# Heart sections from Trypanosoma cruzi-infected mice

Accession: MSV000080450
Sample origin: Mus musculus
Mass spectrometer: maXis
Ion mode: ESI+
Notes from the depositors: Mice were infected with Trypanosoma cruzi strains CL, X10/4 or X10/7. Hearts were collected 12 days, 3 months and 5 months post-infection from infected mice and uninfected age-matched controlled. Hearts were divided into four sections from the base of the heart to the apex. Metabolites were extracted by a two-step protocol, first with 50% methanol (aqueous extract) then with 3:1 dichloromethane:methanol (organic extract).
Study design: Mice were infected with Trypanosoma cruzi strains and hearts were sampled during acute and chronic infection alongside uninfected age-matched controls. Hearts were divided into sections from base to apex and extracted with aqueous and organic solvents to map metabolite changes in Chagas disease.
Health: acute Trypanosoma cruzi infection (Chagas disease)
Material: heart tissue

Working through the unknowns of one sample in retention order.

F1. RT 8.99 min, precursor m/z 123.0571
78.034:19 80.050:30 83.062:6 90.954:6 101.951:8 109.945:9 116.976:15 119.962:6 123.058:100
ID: Small ions: 80.050 C5H6N+, 78.034 C5H4N+. No confident formula. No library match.

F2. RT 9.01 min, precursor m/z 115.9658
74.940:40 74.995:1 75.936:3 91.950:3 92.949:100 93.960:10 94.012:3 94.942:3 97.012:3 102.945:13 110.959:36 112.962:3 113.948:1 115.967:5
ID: Reads as inorganic or metal-containing ion.

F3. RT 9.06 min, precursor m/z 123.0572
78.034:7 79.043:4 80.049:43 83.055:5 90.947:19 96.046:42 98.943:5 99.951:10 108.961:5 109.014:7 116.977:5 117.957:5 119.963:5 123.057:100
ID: Mass differences fit HCN to 96.046. Small ions: 96.046 C5H6NO+. No confident formula. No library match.

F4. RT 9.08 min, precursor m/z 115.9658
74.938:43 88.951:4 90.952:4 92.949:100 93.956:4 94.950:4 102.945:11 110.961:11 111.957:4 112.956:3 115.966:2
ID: Reads as inorganic or metal-containing ion.

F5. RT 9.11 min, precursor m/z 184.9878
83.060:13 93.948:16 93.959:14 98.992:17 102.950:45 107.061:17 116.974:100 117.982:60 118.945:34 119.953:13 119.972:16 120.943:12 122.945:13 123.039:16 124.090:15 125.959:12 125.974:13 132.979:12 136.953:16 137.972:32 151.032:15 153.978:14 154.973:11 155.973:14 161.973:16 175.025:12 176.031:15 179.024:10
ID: Reads as inorganic or metal-containing ion. A better scan would help confirm this.

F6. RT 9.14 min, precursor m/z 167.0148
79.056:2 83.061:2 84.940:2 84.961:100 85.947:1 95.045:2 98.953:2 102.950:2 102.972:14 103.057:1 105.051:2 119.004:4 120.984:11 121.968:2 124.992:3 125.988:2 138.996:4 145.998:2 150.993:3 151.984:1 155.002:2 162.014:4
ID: Reads as inorganic or metal-containing ion.

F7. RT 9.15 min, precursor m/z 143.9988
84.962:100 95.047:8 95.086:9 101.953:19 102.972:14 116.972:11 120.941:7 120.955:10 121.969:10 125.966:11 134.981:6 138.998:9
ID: Reads as inorganic or metal-containing ion. A better scan would help confirm this.

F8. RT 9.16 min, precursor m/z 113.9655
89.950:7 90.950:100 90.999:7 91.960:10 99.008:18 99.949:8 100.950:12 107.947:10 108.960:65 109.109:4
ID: Reads as inorganic or metal-containing ion. A better scan would help confirm this.

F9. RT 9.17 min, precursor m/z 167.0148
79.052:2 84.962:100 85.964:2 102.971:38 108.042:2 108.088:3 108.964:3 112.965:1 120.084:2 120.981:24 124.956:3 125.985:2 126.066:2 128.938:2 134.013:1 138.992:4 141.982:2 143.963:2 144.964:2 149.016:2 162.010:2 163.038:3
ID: Reads as inorganic or metal-containing ion.

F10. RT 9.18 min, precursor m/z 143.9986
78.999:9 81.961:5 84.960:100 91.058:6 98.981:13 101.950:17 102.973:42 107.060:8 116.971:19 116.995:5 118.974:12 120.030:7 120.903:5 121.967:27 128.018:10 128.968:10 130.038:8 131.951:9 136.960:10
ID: Reads as inorganic or metal-containing ion. A better scan would help confirm this.

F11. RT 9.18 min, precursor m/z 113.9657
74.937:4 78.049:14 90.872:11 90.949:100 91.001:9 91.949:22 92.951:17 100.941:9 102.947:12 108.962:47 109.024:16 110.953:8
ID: Reads as inorganic or metal-containing ion.

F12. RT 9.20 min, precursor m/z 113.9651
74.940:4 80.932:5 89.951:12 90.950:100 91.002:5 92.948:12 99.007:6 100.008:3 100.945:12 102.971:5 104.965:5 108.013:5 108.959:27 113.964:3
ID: Reads as iron adduct ion (FeC2H4NO+).

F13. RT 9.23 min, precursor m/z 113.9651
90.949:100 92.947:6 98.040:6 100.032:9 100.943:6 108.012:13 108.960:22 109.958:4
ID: Reads as iron adduct ion (FeC2H4NO+).

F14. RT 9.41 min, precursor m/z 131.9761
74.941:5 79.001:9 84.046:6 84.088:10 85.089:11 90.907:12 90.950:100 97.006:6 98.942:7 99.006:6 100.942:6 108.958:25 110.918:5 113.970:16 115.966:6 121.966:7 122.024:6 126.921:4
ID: Reads as inorganic or metal-containing ion.

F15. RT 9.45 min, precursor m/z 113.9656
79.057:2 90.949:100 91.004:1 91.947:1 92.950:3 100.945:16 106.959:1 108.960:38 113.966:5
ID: Reads as inorganic or metal-containing ion. A better scan would help confirm this.

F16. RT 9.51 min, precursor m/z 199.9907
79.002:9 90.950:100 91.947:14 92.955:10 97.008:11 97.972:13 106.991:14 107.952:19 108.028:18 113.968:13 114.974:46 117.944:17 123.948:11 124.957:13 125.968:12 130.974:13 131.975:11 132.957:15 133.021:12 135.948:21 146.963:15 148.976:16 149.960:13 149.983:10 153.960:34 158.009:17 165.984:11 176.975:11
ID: Reads as inorganic or metal-containing ion. A better scan would help confirm this.

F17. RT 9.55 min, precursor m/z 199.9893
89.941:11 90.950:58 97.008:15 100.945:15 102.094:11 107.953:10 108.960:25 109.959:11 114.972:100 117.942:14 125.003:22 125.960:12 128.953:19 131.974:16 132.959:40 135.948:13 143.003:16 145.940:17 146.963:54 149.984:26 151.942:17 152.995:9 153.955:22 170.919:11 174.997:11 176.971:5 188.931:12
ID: Reads as inorganic or metal-containing ion. A better scan would help confirm this.

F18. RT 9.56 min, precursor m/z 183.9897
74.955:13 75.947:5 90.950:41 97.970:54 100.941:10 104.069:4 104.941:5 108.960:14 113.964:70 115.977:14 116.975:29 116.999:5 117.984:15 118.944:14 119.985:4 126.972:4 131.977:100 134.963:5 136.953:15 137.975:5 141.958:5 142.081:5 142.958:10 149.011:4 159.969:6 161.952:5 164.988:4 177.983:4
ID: Reads as inorganic or metal-containing ion.

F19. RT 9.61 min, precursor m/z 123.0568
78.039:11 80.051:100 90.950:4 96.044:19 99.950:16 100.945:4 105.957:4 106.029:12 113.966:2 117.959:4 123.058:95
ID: Mass differences fit HNCO to 80.051. Small ions: 80.051 C5H6N+. No confident formula. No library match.
